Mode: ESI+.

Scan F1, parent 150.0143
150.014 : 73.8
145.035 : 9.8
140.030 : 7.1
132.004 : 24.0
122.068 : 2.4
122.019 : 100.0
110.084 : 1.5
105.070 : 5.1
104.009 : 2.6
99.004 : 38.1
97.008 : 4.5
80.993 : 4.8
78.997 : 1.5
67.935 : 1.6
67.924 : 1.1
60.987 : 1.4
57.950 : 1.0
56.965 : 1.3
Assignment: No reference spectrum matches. No confident formula. Losses from the precursor: H2O to 132.004, CO to 122.019. RT 4.1 min.

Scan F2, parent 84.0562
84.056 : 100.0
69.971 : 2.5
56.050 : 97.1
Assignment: C3H6N3+; most likely C3H5N3 as [M+H]+. No structure assigned. RT 4.1 min.

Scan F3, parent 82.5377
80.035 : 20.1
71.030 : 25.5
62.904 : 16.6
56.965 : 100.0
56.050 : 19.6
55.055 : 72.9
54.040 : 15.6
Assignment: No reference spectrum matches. No confident formula. RT 4.1 min.

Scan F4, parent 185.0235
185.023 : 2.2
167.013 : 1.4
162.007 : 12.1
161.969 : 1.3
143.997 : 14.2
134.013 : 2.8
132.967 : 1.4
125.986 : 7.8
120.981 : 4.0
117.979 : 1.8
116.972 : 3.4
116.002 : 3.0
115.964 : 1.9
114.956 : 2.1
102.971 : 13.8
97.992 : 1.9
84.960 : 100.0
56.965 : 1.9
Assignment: Reads as calcium adduct ion (CaC5H9N2O3+). Confidence 0.93. RT 4.1 min.

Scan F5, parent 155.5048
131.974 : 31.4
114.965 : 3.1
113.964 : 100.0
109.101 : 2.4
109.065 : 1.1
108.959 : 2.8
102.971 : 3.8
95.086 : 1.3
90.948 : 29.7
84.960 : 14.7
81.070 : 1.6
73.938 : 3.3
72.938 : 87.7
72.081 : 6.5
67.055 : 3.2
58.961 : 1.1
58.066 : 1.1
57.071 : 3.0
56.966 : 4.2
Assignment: Reads as inorganic or metal-containing ion. Confidence 0.80. RT 4.1 min.

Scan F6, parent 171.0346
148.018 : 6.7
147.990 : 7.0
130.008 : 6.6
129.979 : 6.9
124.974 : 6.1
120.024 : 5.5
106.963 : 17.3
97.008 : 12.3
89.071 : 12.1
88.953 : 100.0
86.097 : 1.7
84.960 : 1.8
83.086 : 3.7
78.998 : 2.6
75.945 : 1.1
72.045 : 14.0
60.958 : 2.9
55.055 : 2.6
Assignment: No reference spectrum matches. No confident formula. RT 4.1 min.

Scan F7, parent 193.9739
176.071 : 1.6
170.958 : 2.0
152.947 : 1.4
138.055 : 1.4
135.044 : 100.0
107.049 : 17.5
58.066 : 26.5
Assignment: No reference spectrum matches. No confident formula. RT 4.2 min.

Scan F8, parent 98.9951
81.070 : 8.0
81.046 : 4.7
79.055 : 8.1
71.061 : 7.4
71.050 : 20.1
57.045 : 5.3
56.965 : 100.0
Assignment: Reads as inorganic or metal-containing ion. A better scan would help confirm this. Confidence 0.78. RT 4.2 min.

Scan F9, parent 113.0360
113.035 : 100.0 <C4H5N2O2+ (precursor)>
99.006 : 2.6
96.008 : 27.7 <C4H2NO2+ loss of NH3>
95.060 : 0.6
95.024 : 3.2 <C4H3N2O+ loss of H2O>
92.899 : 0.5
90.001 : 2.7
89.003 : 0.7
86.060 : 0.8
85.077 : 0.6
85.065 : 0.8
71.952 : 0.6
71.941 : 0.6
71.050 : 0.6
70.029 : 47.1 <C3H4NO+ loss of HNCO>
69.034 : 23.1
68.050 : 3.0
67.055 : 0.7
60.045 : 0.6
53.003 : 0.7
Assignment: [M+H]+ of C4H4N2O2; best candidate, uncertain: Uracil, O=c1cc[nH]c(=O)[nH]1. Confidence 0.52. RT 4.2 min.
Possible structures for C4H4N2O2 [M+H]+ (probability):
- 52% Uracil, O=c1cc[nH]c(=O)[nH]1
- 48% something else

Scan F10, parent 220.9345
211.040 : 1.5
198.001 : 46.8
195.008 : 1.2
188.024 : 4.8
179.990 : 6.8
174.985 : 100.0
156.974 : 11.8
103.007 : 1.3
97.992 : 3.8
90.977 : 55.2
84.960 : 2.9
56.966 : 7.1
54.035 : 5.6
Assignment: Reads as inorganic or metal-containing ion. Confidence 0.80. RT 4.2 min.

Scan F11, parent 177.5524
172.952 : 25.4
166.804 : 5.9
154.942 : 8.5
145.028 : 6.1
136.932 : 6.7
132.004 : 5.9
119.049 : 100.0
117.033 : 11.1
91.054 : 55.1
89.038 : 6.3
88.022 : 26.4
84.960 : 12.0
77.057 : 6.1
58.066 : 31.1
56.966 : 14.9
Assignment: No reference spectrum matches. No confident formula. RT 4.2 min.

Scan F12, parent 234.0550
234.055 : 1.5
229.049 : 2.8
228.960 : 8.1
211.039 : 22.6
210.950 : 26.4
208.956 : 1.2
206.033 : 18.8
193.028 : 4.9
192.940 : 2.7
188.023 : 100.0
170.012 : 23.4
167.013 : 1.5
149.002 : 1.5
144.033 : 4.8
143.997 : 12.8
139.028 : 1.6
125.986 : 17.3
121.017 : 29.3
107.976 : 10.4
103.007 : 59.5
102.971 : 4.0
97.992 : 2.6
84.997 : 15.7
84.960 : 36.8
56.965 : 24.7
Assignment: Reads as calcium adduct ion (CaC9H12N3O2+). Confidence 0.63. RT 4.2 min.

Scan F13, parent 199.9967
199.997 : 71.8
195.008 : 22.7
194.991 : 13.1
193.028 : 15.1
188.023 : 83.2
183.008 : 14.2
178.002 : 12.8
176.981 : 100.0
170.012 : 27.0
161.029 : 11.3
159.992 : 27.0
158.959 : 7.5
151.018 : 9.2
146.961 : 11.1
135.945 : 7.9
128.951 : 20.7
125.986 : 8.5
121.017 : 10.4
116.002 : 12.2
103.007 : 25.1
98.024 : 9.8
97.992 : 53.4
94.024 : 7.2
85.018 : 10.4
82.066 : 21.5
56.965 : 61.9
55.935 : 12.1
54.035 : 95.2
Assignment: Reads as inorganic or metal-containing ion. A better scan would help confirm this. Confidence 0.78. RT 4.2 min.

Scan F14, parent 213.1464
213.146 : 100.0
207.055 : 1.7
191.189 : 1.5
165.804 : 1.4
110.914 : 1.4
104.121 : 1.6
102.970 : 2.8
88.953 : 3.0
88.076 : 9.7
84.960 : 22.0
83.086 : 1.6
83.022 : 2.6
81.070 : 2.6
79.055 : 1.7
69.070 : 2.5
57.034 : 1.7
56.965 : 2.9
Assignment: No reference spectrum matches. No confident formula. RT 4.2 min.

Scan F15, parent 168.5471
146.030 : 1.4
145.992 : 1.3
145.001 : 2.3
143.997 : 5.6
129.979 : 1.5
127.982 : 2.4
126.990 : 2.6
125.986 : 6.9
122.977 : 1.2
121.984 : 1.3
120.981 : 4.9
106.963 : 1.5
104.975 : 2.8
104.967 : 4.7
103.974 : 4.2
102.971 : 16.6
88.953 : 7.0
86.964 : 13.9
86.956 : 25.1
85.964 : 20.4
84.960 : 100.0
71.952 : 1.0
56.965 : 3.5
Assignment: Reads as inorganic or metal-containing ion. Confidence 0.80. RT 4.2 min.

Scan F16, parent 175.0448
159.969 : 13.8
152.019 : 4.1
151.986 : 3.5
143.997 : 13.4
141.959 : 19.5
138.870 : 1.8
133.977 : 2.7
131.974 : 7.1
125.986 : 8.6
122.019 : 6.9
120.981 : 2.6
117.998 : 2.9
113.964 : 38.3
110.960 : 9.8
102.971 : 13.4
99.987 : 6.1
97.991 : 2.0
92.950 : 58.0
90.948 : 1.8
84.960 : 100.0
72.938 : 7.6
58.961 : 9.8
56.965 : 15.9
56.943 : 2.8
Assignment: Reads as inorganic or metal-containing ion. Confidence 0.80. RT 4.2 min.

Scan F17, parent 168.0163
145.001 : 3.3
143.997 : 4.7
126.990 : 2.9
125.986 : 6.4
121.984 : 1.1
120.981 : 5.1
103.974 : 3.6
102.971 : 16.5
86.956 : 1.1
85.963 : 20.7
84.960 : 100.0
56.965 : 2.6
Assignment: Reads as inorganic or metal-containing ion. Confidence 0.80. RT 4.2 min.

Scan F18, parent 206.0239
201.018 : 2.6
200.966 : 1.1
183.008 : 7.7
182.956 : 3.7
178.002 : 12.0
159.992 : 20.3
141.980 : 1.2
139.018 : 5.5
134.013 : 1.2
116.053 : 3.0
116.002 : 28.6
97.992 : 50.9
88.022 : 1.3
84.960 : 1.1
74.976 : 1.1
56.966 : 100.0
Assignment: Reads as calcium adduct ion (CaC7H8N3O2+). Confidence 0.76. RT 4.2 min.

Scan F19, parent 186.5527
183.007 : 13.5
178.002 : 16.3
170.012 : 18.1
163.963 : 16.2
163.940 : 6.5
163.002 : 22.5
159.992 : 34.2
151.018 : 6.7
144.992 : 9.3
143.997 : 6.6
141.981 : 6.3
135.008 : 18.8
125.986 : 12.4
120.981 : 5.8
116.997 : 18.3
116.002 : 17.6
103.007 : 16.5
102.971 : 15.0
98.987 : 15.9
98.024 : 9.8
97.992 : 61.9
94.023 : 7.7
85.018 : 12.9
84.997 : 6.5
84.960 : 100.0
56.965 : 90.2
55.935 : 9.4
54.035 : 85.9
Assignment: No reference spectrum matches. No confident formula. RT 4.2 min.

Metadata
Mass spectrometer: Q Exactive Plus
Study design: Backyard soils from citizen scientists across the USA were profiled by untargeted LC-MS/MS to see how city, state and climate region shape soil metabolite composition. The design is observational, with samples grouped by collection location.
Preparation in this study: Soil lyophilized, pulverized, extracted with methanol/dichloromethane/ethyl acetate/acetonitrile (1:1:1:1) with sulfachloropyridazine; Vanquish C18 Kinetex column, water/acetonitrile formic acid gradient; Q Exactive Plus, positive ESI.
State: PA
Setting: city: Etters
Extract: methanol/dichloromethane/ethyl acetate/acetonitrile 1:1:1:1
Material: backyard soil
Method: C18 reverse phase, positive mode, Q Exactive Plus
Study: Universtiy of Oklahoma USA soils 2019
MassIVE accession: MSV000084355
